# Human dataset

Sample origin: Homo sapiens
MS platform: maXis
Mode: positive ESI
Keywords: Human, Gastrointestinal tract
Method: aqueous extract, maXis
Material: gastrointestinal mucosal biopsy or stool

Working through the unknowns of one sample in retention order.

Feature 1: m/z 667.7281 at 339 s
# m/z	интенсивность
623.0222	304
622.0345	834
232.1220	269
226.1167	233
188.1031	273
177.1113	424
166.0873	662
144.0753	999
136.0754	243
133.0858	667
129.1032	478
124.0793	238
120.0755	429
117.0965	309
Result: Fragments with one fitting formula: 144.0753 C5H10N3O2+, 129.1032 C6H13N2O+.

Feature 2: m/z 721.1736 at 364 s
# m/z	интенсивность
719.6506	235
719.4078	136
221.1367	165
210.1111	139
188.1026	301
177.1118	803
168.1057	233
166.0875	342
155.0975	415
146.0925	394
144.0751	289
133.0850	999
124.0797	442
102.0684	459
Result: Fragments with one fitting formula: 144.0751 C5H10N3O2+.

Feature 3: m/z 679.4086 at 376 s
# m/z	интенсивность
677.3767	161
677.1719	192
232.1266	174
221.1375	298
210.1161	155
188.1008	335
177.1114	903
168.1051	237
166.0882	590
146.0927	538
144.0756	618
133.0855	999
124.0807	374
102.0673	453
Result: Tentative composition C30H63O16+. This spectrum alone may not be enough to confirm it.

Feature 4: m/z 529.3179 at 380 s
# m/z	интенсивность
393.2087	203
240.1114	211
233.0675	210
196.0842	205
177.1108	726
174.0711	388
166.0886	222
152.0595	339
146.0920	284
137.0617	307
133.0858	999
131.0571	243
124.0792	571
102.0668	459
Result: Tentative composition C24H49O12+. Another ion of the same compound would help confirm this. Some main peaks are unassigned, so the spectrum may be mixed.

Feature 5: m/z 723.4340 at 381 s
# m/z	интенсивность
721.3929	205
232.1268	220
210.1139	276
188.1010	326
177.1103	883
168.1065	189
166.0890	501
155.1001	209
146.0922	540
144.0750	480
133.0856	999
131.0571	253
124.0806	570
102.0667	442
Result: [M+H]+ of C32H66O17; probably HO-PEG16-OH, OCCOCCOCCOCCOCCOCCOCCOCCOCCOCCOCCOCCOCCOCCOCCOCCO or a near isomer.

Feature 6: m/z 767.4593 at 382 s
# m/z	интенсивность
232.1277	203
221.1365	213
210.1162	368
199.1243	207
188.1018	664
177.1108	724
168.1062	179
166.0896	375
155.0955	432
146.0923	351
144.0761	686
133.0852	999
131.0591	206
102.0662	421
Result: [M+H]+ of C34H70O18; best candidate, uncertain: HO-PEG17-OH, OCCOCCOCCOCCOCCOCCOCCOCCOCCOCCOCCOCCOCCOCCOCCOCCOCCO.

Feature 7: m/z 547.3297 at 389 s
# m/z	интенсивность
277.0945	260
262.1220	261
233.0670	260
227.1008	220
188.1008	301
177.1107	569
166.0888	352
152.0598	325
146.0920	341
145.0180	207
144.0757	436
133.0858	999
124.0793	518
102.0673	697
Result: [M+H]+ of C24H50O13; best candidate, uncertain: dodecaethylene glycol, OCCOCCOCCOCCOCCOCCOCCOCCOCCOCCOCCOCCO.

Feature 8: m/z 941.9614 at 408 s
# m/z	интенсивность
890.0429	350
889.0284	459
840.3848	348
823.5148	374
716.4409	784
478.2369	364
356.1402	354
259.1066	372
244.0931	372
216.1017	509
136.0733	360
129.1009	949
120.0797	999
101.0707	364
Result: Fragments with one fitting formula: 101.0707 C4H9N2O+.
